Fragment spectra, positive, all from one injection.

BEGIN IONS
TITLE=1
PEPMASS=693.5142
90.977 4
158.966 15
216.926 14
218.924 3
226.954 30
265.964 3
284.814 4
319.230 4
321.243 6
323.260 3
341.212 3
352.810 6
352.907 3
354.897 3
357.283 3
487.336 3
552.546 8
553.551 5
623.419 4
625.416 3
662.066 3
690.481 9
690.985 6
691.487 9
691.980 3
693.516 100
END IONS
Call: Reads as inorganic or metal-containing ion. Elutes at 578 s.

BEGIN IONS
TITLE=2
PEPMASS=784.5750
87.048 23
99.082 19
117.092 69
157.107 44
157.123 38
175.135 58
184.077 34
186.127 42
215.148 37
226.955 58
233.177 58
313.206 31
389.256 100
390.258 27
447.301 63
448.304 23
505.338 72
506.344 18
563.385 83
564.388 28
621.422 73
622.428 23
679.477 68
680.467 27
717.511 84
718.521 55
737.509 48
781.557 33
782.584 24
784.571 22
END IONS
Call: Ion formula probably C42H82NNaO8P+. The selected precursor is its M+2 isotope peak. Elutes at 571 s.

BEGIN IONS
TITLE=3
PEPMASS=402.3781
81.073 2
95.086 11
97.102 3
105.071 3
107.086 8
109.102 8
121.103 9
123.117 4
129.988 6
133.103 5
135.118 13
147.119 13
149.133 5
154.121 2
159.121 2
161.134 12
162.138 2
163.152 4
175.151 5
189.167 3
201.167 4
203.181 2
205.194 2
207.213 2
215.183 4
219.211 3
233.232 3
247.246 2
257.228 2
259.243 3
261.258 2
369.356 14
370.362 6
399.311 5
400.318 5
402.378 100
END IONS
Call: Small ions: 149.133 C11H17+, 123.117 C9H15+, 109.102 C8H13+, 107.086 C8H11+, 105.071 C8H9+. Formula: undetermined. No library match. Elutes at 616 s.

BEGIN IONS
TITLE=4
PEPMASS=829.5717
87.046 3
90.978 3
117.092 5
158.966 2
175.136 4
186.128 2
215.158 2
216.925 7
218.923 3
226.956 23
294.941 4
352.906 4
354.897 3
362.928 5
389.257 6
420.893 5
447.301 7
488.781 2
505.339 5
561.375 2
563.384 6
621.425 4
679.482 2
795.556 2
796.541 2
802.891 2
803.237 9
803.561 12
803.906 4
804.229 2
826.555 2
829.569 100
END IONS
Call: Ion formula probably C44H82N2O10P+. This ion alone may not settle the call. Elutes at 604 s.

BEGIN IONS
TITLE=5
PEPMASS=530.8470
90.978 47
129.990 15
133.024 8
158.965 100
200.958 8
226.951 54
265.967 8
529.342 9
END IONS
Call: Likely salt cluster ion: C5H9O12Cl2Na7K+. Elutes at 618 s.

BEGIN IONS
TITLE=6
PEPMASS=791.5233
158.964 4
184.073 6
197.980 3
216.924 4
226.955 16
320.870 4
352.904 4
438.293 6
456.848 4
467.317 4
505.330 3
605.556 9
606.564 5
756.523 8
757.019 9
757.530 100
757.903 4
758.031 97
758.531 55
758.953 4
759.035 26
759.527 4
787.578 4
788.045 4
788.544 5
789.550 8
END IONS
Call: Ion formula probably C45H76O9P+. This ion alone may not settle the call. Elutes at 565 s.

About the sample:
Sample origin: Mus musculus
Acquired on: impact
Preparation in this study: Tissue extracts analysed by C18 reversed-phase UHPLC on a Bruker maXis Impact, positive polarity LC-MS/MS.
Method: C18 RP-UHPLC positive maXis Impact
Treatment: Trichomonas colonization
Material: vagina
